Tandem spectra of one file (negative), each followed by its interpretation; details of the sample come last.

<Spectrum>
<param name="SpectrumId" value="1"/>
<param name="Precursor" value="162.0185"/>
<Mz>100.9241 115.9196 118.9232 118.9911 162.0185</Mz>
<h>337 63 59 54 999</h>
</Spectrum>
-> Reads as inorganic or metal-containing ion. The spectrum may be mixed. Elutes at 2183 s. Energy setting: 21.5.

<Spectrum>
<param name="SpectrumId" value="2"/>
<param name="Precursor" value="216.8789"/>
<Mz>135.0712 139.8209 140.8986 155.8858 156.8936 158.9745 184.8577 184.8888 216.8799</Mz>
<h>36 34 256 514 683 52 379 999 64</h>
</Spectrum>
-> Reads as inorganic or metal-containing ion. Elutes at 2183 s. Energy setting: 21.5.

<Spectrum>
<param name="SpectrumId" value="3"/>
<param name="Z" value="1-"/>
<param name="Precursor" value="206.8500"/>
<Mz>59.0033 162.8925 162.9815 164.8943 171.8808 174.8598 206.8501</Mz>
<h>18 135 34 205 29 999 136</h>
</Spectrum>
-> Reads as inorganic or metal-containing ion. Elutes at 2183 s. Energy setting: 21.5.

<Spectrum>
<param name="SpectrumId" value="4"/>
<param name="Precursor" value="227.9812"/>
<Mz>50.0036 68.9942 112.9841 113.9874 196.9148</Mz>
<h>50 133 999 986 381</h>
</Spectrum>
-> Reads as inorganic or metal-containing ion. Elutes at 2183 s. Energy setting: 21.5.

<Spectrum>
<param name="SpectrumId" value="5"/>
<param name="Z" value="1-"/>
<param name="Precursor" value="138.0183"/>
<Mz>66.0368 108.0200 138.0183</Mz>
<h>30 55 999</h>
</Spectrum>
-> Reads as inorganic or metal-containing ion. This scan alone may not settle the call. Elutes at 2183 s. Energy setting: 21.5.

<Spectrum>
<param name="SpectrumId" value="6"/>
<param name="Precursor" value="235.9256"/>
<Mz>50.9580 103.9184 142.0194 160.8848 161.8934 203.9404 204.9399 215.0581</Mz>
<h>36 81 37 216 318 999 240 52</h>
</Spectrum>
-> Reads as inorganic or metal-containing ion. The spectrum may be mixed. Elutes at 2184 s. Energy setting: 21.5.

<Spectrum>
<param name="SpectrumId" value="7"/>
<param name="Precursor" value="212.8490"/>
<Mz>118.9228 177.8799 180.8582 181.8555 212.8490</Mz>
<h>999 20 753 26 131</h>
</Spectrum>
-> Reads as inorganic or metal-containing ion. The spectrum may be mixed. Elutes at 2184 s. Energy setting: 21.5.

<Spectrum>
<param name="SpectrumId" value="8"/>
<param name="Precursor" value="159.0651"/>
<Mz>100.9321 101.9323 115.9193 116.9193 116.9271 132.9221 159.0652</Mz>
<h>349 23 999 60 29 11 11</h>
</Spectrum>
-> Reads as inorganic or metal-containing ion. The spectrum may be mixed. Elutes at 2185 s. Energy setting: 21.5.

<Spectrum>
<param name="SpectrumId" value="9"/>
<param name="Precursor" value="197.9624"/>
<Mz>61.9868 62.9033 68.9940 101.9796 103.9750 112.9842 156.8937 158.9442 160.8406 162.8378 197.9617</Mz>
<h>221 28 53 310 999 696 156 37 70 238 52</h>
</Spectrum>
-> Reads as inorganic or metal-containing ion. Elutes at 2185 s. Energy setting: 21.5.

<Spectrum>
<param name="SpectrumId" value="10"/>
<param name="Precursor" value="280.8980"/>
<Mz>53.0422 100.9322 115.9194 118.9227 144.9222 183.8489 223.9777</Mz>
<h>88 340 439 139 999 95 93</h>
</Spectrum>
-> Reads as inorganic or metal-containing ion. Elutes at 2186 s. Energy setting: 21.5.

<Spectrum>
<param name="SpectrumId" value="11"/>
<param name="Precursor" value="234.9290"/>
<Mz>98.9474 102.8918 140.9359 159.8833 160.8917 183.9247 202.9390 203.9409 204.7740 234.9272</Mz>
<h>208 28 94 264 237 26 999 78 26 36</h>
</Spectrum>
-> Reads as inorganic or metal-containing ion. Elutes at 2186 s. Energy setting: 21.5.

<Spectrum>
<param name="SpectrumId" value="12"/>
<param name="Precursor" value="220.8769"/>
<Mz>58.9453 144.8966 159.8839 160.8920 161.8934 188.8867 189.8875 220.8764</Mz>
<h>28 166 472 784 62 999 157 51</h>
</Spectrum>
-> Reads as inorganic or metal-containing ion. Elutes at 2187 s. Energy setting: 21.5.

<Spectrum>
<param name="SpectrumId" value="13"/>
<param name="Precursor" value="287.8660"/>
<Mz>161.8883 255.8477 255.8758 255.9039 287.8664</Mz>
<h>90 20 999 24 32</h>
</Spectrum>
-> Reads as inorganic or metal-containing ion. This scan alone may not settle the call. Elutes at 2187 s. Energy setting: 21.5.

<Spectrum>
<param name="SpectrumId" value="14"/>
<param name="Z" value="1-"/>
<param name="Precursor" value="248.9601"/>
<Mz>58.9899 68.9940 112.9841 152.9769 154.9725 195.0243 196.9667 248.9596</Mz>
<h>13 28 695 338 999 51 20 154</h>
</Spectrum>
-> Reads as inorganic or metal-containing ion. Elutes at 2188 s. Energy setting: 21.5.

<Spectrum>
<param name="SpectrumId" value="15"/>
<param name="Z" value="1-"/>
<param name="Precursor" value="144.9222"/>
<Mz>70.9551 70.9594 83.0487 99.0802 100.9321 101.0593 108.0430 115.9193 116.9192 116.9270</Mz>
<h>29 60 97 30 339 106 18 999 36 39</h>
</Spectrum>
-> Reads as inorganic or metal-containing ion. Elutes at 2188 s. Energy setting: 21.5.

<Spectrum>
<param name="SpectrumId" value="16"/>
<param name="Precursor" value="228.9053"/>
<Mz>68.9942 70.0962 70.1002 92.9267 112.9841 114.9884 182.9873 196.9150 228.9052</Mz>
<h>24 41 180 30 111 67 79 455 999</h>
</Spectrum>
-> Reads as inorganic or metal-containing ion. Elutes at 2188 s. Energy setting: 21.5.

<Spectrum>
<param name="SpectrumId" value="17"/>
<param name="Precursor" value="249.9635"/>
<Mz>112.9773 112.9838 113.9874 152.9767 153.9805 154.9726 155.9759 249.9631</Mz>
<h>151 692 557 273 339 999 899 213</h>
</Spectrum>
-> Reads as inorganic or metal-containing ion. Elutes at 2188 s. Energy setting: 21.5.

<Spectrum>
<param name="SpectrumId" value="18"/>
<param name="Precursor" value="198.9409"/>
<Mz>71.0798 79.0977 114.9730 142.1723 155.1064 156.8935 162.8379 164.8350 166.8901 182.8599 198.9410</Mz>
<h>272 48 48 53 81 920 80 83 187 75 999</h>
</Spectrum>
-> Reads as inorganic or metal-containing ion. Elutes at 2188 s. Energy setting: 21.5.

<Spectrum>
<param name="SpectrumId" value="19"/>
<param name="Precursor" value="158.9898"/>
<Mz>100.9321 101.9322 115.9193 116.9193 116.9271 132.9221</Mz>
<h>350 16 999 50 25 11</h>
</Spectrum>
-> Reads as inorganic or metal-containing ion. The spectrum may be mixed. Elutes at 2188 s. Energy setting: 21.5.

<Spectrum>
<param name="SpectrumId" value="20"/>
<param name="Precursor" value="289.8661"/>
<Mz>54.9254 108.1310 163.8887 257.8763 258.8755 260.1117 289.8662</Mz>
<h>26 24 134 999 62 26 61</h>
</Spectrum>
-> Reads as inorganic or metal-containing ion. This scan alone may not settle the call. Elutes at 2189 s. Energy setting: 21.5.

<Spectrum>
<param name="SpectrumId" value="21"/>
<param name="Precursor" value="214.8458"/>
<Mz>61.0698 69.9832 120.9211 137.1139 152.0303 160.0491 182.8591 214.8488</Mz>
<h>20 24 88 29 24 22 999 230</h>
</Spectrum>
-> Reads as inorganic or metal-containing ion. The spectrum may be mixed. Elutes at 2189 s. Energy setting: 21.5.

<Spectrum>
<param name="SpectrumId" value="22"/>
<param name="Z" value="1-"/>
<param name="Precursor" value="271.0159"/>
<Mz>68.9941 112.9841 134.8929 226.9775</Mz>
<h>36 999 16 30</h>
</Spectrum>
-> Reads as inorganic or metal-containing ion. Elutes at 2189 s. Energy setting: 21.5.

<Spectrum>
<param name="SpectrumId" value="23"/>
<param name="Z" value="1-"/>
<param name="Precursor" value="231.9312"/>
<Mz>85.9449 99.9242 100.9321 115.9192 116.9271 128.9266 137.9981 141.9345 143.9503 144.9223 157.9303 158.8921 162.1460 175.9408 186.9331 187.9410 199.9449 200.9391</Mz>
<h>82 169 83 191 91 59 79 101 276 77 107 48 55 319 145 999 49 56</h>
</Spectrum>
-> Reads as inorganic or metal-containing ion. Elutes at 2190 s. Energy setting: 21.5.

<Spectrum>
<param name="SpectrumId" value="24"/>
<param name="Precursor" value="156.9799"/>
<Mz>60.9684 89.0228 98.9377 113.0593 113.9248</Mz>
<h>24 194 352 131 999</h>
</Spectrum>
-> Reads as inorganic or metal-containing ion. Elutes at 2191 s. Energy setting: 21.5.

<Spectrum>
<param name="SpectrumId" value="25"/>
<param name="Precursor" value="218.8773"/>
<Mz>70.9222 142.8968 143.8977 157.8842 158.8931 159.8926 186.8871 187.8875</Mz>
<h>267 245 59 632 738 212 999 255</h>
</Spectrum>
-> Reads as inorganic or metal-containing ion. Elutes at 2191 s. Energy setting: 21.5.

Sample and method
Species: Solanum lycopersicum
Mass spectrometer: Thermo Q Exactive Plus Orbitrap
Method: C30 reversed phase, negative mode
Material: roots
Treatment: control (no waterlogging)
Strain: Moneymaker
Extract: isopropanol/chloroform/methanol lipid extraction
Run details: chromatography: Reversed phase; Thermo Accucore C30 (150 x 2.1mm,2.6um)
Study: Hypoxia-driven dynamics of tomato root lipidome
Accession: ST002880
